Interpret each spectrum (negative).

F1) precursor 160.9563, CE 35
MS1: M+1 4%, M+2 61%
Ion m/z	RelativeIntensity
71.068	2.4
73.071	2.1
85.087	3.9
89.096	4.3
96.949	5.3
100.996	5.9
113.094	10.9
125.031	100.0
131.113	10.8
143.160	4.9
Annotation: Tentative composition C6H3Cl2O-. A better scan would help confirm this. Much of the strong signal is not assigned to this ion. Retention 2764 s.

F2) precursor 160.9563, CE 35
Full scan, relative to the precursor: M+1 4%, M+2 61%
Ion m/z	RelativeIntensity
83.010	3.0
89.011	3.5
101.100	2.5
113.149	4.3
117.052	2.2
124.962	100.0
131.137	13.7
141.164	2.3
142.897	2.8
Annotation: Tentative composition C6H3Cl2O-. A better scan would help confirm this. Much of the strong signal is not assigned to this ion. Retention 2749 s.

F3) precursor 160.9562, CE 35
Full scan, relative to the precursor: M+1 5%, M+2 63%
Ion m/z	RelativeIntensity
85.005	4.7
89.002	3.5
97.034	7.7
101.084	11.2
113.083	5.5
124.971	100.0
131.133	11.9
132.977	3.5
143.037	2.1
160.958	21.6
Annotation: Tentative composition C6H3Cl2O-. A better scan would help confirm this. Much of the strong signal is not assigned to this ion. Retention 2758 s.

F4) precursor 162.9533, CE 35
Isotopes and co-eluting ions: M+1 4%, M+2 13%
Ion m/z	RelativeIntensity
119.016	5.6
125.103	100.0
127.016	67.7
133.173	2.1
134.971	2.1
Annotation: Tentative composition C6H3Cl2O-. What was isolated is the M+2 isotope of that ion. Retention 2753 s.

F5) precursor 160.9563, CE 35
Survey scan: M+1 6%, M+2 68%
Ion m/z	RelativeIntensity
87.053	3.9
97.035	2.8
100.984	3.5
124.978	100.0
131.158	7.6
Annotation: Tentative composition C6H3Cl2O-. Possibly formed in the source. Much of the strong signal is not assigned to this ion. Retention 2779 s.

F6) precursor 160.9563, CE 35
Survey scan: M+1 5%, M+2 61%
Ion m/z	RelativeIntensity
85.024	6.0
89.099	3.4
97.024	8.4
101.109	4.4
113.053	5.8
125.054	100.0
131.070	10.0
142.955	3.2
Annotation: Tentative composition C6H3Cl2O-. A better scan would help confirm this. Much of the strong signal is not assigned to this ion. Retention 2750 s.

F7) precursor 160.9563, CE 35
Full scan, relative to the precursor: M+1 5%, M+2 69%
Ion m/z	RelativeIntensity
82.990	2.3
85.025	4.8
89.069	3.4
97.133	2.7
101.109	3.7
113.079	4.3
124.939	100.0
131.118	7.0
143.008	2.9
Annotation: Tentative composition C6H3Cl2O-. A better scan would help confirm this. Much of the strong signal is not assigned to this ion. Retention 2783 s.

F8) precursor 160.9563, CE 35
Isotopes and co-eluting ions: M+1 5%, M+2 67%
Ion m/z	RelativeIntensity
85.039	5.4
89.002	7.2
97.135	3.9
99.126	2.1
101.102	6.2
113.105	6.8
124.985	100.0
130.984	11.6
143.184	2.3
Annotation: The ion is C6H3Cl2O-. A better scan would help confirm this. Much of the strong signal is not assigned to this ion. Retention 2763 s.

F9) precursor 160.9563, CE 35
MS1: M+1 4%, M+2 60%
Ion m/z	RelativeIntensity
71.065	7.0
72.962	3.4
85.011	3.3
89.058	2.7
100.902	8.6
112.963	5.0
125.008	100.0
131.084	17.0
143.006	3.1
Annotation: Tentative composition C6H3Cl2O-. A better scan would help confirm this. Much of the strong signal is not assigned to this ion. Retention 2777 s.

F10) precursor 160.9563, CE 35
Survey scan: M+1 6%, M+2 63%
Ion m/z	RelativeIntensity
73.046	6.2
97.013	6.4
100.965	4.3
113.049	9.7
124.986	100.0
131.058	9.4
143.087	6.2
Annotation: Tentative composition C6H3Cl2O-. A better scan would help confirm this. Much of the strong signal is not assigned to this ion. Retention 2761 s.

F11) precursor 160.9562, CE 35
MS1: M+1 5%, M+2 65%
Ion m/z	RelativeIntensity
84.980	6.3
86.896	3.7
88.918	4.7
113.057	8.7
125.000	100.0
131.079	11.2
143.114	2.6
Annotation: Tentative composition C6H3Cl2O-. A better scan would help confirm this. Much of the strong signal is not assigned to this ion. Retention 2780 s.

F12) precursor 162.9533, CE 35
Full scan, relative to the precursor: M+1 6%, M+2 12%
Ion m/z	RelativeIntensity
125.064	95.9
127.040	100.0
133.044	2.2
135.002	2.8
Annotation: Tentative composition C6H3Cl2O-. What was isolated is the M+2 isotope of that ion. Retention 2763 s.

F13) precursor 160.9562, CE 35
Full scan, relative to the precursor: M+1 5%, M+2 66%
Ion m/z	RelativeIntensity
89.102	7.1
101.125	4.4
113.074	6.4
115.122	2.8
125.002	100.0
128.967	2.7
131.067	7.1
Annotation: Tentative composition C6H3Cl2O-. A better scan would help confirm this. Much of the strong signal is not assigned to this ion. Retention 2747 s.

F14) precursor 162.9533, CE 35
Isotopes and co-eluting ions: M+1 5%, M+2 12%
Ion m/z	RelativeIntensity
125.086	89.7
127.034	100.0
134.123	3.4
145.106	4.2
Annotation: Tentative composition C6H3Cl2O-. What was isolated is the M+2 isotope of that ion. Retention 2769 s.

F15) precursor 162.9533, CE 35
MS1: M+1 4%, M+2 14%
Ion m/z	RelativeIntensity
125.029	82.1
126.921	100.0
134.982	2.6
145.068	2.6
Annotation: Tentative composition C6H3Cl2O-. What was isolated is the M+2 isotope of that ion. Retention 2751 s.

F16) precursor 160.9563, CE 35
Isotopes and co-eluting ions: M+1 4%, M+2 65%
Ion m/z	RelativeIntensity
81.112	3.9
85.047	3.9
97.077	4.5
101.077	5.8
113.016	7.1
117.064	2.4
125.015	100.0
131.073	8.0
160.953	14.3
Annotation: Tentative composition C6H3Cl2O-. A better scan would help confirm this. Much of the strong signal is not assigned to this ion. Retention 2768 s.

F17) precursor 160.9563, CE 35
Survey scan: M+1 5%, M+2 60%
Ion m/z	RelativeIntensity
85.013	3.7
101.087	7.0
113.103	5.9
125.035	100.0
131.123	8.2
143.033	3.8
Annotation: Tentative composition C6H3Cl2O-. A better scan would help confirm this. Much of the strong signal is not assigned to this ion. Retention 2773 s.

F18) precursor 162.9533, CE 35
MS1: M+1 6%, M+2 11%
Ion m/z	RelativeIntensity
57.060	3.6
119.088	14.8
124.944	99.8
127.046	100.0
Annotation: Tentative composition C6H3Cl2O-. What was isolated is the M+2 isotope of that ion. Retention 2767 s.

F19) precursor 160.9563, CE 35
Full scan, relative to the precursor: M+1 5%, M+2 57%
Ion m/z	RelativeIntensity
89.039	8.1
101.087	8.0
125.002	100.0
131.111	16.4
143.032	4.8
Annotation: The ion is C6H3Cl2O-. A better scan would help confirm this. Much of the strong signal is not assigned to this ion. Retention 2752 s.

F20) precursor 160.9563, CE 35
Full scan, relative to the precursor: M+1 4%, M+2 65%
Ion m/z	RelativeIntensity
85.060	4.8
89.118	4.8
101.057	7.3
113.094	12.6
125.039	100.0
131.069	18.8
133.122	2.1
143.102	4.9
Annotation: The ion is C6H3Cl2O-. A better scan would help confirm this. Much of the strong signal is not assigned to this ion. Retention 2759 s.

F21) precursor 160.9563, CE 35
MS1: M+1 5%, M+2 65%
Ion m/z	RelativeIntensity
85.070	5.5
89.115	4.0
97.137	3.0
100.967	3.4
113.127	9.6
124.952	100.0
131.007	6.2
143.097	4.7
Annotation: Tentative composition C6H3Cl2O-. A better scan would help confirm this. Much of the strong signal is not assigned to this ion. Retention 2775 s.

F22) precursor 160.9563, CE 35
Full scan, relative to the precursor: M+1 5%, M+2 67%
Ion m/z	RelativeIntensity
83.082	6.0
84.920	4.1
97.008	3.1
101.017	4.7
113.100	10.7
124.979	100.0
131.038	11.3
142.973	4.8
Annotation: Likely inorganic or metal-containing ion. A better scan would help confirm this. Estimated probability 0.78. Retention 2770 s.

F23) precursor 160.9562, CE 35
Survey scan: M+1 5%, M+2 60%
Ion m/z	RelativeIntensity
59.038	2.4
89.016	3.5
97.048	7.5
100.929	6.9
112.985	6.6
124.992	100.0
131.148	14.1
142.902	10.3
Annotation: Tentative composition C6H3Cl2O-. A better scan would help confirm this. Much of the strong signal is not assigned to this ion. Retention 2766 s.

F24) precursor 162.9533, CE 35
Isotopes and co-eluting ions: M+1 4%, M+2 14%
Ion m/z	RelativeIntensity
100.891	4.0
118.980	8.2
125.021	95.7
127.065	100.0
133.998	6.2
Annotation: Tentative composition C6H3Cl2O-. What was isolated is the M+2 isotope of that ion. Retention 2762 s.

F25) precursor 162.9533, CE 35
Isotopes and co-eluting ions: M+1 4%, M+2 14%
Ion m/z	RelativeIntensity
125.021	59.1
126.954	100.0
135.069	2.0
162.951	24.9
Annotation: Tentative composition C6H3Cl2O-. What was isolated is the M+2 isotope of that ion. Retention 2747 s.

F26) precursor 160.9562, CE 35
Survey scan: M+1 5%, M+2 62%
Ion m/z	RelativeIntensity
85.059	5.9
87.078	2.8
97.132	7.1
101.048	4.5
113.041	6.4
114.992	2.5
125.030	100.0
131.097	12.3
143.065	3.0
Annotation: Tentative composition C6H3Cl2O-. A better scan would help confirm this. Much of the strong signal is not assigned to this ion. Retention 2772 s.

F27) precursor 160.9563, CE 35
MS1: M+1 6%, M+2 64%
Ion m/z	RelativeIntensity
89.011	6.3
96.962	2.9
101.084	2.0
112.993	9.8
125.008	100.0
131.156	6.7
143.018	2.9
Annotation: The ion is C6H3Cl2O-. A better scan would help confirm this. Much of the strong signal is not assigned to this ion. Retention 2756 s.

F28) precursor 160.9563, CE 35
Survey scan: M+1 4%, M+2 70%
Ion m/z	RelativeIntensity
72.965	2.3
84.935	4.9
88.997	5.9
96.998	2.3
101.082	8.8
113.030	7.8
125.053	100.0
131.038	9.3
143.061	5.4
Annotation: Tentative composition C6H3Cl2O-. A better scan would help confirm this. Much of the strong signal is not assigned to this ion. Retention 2754 s.

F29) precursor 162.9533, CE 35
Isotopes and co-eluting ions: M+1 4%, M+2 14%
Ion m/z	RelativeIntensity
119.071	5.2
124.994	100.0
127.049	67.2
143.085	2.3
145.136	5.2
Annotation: Tentative composition C6H3Cl2O-. What was isolated is the M+2 isotope of that ion. Retention 2765 s.

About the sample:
Listed for the study as a whole: Jatropha curcas, blank sample
Mass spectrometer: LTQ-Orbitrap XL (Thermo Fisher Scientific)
Run details: tissue: fruit; organism: Jatropha curcas; isolate: KDRI2022_SE15_JC0003; dev stage: stage 3
Project: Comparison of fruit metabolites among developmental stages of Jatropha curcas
